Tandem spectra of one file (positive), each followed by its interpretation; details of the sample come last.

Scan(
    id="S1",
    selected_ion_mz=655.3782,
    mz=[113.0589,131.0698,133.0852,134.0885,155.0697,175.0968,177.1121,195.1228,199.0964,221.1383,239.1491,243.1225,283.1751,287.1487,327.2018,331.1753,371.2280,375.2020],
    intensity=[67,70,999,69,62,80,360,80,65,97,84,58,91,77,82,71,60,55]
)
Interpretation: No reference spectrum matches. Tentative formulas, best first: C38H55O9+ (score 0.26, explains 96%). Retention 353 s.

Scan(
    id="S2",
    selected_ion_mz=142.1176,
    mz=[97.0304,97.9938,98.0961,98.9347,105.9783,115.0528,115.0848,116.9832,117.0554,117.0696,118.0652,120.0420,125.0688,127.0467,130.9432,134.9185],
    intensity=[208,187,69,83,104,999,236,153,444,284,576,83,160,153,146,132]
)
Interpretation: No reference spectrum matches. No confident formula. Retention 295 s.

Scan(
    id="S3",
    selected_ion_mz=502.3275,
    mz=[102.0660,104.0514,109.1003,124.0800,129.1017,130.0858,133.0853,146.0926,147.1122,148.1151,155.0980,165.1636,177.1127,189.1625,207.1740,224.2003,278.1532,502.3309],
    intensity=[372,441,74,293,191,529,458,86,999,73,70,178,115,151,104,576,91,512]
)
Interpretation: Ion C25H48N3O5S+, likely [M+H]+ of C25H47N3O5S; structure open. Retention 481 s.
Ranked candidates for C25H47N3O5S [M+H]+: CCCCC=CCCCCCC(O)CC(=O)NC(CCSC)C(=O)NC(CCCCN)C(=O)O (in silico): 0.10; other: 0.90
Fragment ions: 102.0660 = C3H8N3O+; 104.0514 = C4H10NS+; 109.1003 = C8H13+; 129.1017 = C6H13N2O+; 130.0858 = C6H12NO2+; 146.0926 = C5H12N3O2+; 147.1122 = C6H15N2O2+; 165.1636 = C12H21+; 189.1625 = C14H21+; 207.1740 = C14H23O+; 224.2003 = C14H26NO+; 278.1532 = C11H24N3O3S+; 502.3309 = C25H48N3O5S+ (precursor)

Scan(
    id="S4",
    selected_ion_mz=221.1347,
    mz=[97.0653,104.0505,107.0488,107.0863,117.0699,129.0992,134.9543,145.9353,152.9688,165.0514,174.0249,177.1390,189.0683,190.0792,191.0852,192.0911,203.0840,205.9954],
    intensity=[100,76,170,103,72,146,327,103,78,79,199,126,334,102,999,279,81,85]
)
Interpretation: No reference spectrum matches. No confident formula. Fragments with one fitting formula: 107.0863 C8H11+. Retention 416 s.

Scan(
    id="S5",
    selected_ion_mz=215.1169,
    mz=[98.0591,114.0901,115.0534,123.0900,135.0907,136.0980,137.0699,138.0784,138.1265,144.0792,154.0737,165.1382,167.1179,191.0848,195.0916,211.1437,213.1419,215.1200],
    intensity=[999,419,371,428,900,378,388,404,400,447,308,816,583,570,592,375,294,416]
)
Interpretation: Best ion formula, uncertain: C13H15N2O+. Retention 265 s.

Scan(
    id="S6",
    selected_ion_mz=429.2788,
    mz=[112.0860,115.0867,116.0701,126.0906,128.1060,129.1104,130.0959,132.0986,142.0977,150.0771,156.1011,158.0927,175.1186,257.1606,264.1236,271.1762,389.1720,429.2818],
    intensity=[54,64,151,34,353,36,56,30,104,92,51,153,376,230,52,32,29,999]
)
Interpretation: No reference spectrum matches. No confident formula. Fragments with one fitting formula: 116.0701 C5H10NO2+, 115.0867 C5H11N2O+. Retention 236 s.

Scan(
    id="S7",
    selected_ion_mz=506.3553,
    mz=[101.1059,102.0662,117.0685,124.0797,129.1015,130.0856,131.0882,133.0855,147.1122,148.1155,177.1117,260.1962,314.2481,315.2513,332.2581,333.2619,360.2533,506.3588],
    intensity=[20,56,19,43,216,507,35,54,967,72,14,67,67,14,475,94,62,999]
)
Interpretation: Ion C28H48N3O5+, likely [M+H]+ of C28H47N3O5; structure open. Retention 475 s.
Fragment ions: 102.0662 = C3H8N3O+; 129.1015 = C6H13N2O+; 130.0856 = C6H12NO2+; 147.1122 = C6H15N2O2+; 260.1962 = C12H26N3O3+; 314.2481 = C21H32NO+ (loss of C7H16N2O4); 332.2581 = C21H34NO2+ (loss of C7H14N2O3); 360.2533 = C22H34NO3+ (loss of C6H14N2O2); 506.3588 = C28H48N3O5+ (precursor)

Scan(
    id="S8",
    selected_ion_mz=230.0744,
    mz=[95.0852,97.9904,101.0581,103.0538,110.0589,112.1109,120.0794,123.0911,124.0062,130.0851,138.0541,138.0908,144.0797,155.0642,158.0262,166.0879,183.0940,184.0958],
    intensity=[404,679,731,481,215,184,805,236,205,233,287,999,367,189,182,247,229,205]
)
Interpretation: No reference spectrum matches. No confident formula. Retention 271 s.

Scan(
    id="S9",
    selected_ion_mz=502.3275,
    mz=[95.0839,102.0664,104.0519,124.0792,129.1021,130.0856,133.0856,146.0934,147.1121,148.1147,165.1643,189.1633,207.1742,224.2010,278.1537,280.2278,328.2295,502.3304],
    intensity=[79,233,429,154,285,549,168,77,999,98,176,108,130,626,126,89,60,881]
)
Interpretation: Ion C25H48N3O5S+, likely [M+H]+ of C25H47N3O5S; structure open. Retention 483 s.
Ranked candidates for C25H47N3O5S [M+H]+: CCCCC=CCCCCCC(O)CC(=O)NC(CCSC)C(=O)NC(CCCCN)C(=O)O (in silico): 0.10; other: 0.90
Fragment ions: 95.0839 = C7H11+; 102.0664 = C3H8N3O+; 104.0519 = C4H10NS+; 129.1021 = C6H13N2O+; 130.0856 = C6H12NO2+; 147.1121 = C6H15N2O2+; 165.1643 = C12H21+; 189.1633 = C14H21+; 207.1742 = C14H23O+; 224.2010 = C14H26NO+; 278.1537 = C11H24N3O3S+; 280.2278 = C17H30NO2+; 328.2295 = C18H34NO2S+ (loss of C7H14N2O3); 502.3304 = C25H48N3O5S+ (precursor)

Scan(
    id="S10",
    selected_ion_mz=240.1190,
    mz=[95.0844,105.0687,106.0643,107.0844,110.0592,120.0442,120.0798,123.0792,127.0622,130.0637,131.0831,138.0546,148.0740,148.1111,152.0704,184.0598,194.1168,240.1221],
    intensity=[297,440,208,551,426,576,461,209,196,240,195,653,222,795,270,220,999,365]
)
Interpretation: Ion C12H18NO4+, likely [M+H]+ of C12H17NO4; structure open. A better scan would help confirm this. Retention 258 s.
Ranked candidates for C12H17NO4 [M+H]+: CC1=C(C(=O)O)C(C(C)C)C(C(=O)O)=C(C)N1: 0.11; CCCC1C(C(=O)O)=C(C)NC(C)=C1C(=O)O: 0.07; other: 0.82
Fragment ions: 95.0844 = C7H11+ (loss of C5H7NO4); 105.0687 = C8H9+ (loss of C4H9NO4); 106.0643 = C7H8N+ (loss of C5H10O4); 107.0844 = C8H11+ (loss of C4H7NO4); 110.0592 = C6H8NO+ (loss of C6H10O3); 120.0442 = C7H6NO+ (loss of C5H12O3); 120.0798 = C8H10N+ (loss of C4H8O4); 123.0792 = C8H11O+ (loss of C4H7NO3); 130.0637 = C9H8N+ (loss of C3H10O4); 138.0546 = C7H8NO2+ (loss of C5H10O2); 148.0740 = C9H10NO+ (loss of C3H8O3); 148.1111 = C10H14N+ (loss of C2H4O4); 152.0704 = C8H10NO2+ (loss of C4H8O2); 184.0598 = C8H10NO4+ (loss of C4H8); 194.1168 = C11H16NO2+ (loss of CH2O2); 240.1221 = C12H18NO4+ (precursor)

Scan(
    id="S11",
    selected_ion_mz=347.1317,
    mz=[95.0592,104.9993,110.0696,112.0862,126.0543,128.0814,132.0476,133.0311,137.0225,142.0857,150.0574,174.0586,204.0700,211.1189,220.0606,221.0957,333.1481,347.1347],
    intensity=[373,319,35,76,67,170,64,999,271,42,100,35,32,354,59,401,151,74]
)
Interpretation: Best ion formula, uncertain: C16H19N4O5+. Some main peaks are unassigned, so the spectrum may be mixed. Retention 224 s.

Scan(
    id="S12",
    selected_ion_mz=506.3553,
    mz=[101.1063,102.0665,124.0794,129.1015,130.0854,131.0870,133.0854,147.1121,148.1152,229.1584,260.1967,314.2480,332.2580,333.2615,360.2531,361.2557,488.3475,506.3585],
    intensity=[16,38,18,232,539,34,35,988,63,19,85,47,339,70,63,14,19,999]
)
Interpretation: Ion C28H48N3O5+, likely [M+H]+ of C28H47N3O5; structure open. Retention 476 s.
Fragment ions: 129.1015 = C6H13N2O+; 130.0854 = C6H12NO2+; 147.1121 = C6H15N2O2+; 314.2480 = C21H32NO+ (loss of C7H16N2O4); 332.2580 = C21H34NO2+ (loss of C7H14N2O3); 360.2531 = C22H34NO3+ (loss of C6H14N2O2); 506.3585 = C28H48N3O5+ (precursor)

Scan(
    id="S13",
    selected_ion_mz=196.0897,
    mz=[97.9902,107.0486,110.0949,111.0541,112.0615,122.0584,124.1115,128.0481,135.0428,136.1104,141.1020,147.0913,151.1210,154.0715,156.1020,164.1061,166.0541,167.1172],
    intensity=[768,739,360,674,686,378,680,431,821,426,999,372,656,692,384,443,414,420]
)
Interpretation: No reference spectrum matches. No confident formula. Retention 243 s.

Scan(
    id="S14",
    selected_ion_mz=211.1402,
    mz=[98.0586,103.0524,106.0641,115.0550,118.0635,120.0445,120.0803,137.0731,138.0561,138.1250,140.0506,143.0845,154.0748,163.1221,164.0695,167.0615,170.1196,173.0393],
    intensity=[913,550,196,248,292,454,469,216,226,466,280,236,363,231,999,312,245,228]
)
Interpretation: Best ion formula, uncertain: C11H19N2O2+. A better scan would help confirm this. Retention 255 s.
Fragment ions: 98.0586 = C5H8NO+ (loss of C6H11NO); 103.0524 = C8H7+ (loss of C3H12N2O2); 106.0641 = C7H8N+ (loss of C4H11NO2); 115.0550 = C9H7+ (loss of C2H12N2O2); 118.0635 = C8H8N+ (loss of C3H11NO2); 120.0803 = C8H10N+ (loss of C3H9NO2); 138.1250 = C9H16N+ (loss of C2H3NO2); 163.1221 = C10H15N2+ (loss of CH4O2)

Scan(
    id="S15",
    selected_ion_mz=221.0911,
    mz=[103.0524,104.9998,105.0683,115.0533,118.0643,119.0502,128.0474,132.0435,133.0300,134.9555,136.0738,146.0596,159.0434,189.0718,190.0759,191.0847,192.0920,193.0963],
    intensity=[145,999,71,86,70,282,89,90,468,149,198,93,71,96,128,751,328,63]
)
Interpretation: Best ion formula, uncertain: C11H13N2O3+. A better scan would help confirm this. Some main peaks are unassigned, so the spectrum may be mixed. Retention 225 s.

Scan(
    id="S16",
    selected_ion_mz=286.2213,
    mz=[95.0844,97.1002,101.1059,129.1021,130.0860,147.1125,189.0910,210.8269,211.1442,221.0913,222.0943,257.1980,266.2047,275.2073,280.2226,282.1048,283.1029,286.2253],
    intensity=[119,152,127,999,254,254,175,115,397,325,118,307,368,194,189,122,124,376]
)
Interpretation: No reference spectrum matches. No confident formula. Fragments with one fitting formula: 101.1059 C5H13N2+, 97.1002 C7H13+. Retention 393 s.

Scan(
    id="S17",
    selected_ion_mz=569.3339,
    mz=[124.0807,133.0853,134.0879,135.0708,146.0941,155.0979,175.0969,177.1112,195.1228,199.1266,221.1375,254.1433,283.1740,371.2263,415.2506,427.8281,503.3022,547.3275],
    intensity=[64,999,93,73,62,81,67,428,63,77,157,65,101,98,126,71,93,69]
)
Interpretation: Best ion formula, uncertain: C31H45N4O6+. Another ion of the same compound would help confirm this. Retention 382 s.
Fragment ions: 146.0941 = C10H12N+; 283.1740 = C13H23N4O3+; 371.2263 = C17H31N4O5+ (loss of C14H14O); 415.2506 = C19H35N4O6+ (loss of C12H10); 503.3022 = C30H39N4O3+ (loss of CH6O3)

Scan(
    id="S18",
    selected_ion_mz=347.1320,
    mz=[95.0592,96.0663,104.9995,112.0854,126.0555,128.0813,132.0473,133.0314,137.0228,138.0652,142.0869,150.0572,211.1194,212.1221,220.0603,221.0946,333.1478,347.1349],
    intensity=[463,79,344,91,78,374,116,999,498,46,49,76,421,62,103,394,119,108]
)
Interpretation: Best ion formula, uncertain: C16H19N4O5+. Retention 222 s.

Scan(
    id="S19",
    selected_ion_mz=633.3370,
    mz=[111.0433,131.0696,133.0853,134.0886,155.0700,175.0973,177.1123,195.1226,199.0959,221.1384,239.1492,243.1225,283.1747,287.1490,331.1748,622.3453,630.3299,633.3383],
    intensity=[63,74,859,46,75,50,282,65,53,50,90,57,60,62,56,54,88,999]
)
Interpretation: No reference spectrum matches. Tentative formulas, best first: C38H49O8+ (score 0.13, explains 87%). Retention 348 s.

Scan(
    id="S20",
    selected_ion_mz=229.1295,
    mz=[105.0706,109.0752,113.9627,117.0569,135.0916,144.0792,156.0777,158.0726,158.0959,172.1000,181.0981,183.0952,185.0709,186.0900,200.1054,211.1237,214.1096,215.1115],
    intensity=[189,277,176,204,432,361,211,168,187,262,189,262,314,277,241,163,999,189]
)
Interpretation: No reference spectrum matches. Tentative formulas, best first: C14H17N2O+ (score 0.23, explains 74%). Retention 262 s.

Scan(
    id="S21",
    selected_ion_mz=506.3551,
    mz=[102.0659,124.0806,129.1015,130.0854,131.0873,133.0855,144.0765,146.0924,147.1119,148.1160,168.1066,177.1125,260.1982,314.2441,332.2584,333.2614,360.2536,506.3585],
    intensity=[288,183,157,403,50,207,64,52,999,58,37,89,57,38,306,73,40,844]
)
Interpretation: Ion C28H48N3O5+, likely [M+H]+ of C28H47N3O5; structure open. Retention 480 s.
Fragment ions: 102.0659 = C3H8N3O+; 129.1015 = C6H13N2O+; 130.0854 = C6H12NO2+; 146.0924 = C5H12N3O2+; 147.1119 = C6H15N2O2+; 332.2584 = C21H34NO2+ (loss of C7H14N2O3); 506.3585 = C28H48N3O5+ (precursor)

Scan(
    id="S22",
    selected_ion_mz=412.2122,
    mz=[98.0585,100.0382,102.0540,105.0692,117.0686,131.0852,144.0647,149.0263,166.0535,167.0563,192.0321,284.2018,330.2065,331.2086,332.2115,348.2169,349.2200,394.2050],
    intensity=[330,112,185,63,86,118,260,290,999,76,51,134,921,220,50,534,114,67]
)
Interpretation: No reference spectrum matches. Tentative formulas, best first: C21H34NO5S+ (score 0.71, explains 100%). Top candidate: [M+H]+ of C21H33NO5S. If C21H34NO5S+: fragments: 394.2050 C21H32NO4S+, 192.0321 C6H10NO4S+, 166.0535 C5H12NO3S+, 149.0263 C5H9O3S+, 144.0647 C6H10NO3+, 131.0852 C10H11+, 117.0686 C9H9+, 105.0692 C8H9+, 102.0540 C4H8NO2+, 100.0382 C4H6NO2+, 98.0585 C5H8NO+. Retention 477 s.

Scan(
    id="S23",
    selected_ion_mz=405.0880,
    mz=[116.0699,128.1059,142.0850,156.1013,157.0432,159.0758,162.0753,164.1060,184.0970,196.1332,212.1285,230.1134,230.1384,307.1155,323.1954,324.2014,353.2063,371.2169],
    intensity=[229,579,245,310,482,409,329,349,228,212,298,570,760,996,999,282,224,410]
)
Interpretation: Composition C12H26N2O7PS2+; not identified further. A better scan would help confirm this. Retention 250 s.
Fragment ions: 116.0699 = C5H10NO2+; 128.1059 = C7H14NO+; 142.0850 = C7H12NO2+; 156.1013 = C8H14NO2+; 159.0758 = C6H11N2O3+; 162.0753 = C6H12NO4+; 164.1060 = C10H14NO+; 184.0970 = C9H14NO3+; 196.1332 = C11H18NO2+; 212.1285 = C11H18NO3+ (loss of CH8NO4PS2); 230.1384 = C11H20NO4+ (loss of CH6NO3PS2)

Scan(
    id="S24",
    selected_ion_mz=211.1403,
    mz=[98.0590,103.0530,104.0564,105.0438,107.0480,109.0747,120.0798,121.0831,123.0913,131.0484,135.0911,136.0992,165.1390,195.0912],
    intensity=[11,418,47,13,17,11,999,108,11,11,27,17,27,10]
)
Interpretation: Ion C11H19N2O2+, likely [M+H]+ of C11H18N2O2; structure open. Retention 267 s.
Fragment ions: 103.0530 = C8H7+ (loss of C3H12N2O2); 120.0798 = C8H10N+ (loss of C3H9NO2)

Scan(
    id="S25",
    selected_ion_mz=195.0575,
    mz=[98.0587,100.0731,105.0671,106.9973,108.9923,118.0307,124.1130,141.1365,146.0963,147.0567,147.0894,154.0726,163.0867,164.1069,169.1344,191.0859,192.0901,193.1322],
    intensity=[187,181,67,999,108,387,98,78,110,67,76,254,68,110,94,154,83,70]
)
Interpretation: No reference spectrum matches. No confident formula. Retention 297 s.

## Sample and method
Species: Photorhabdus or Xenorhabdus
Mass spectrometer: impact
Preparation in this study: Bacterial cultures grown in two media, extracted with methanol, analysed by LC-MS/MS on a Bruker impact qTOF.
Method: Bruker impact qTOF LC-MS/MS
Material: bacterial culture extract
Extract: methanol
Dataset: PhotoXeno Thai screen
Tags: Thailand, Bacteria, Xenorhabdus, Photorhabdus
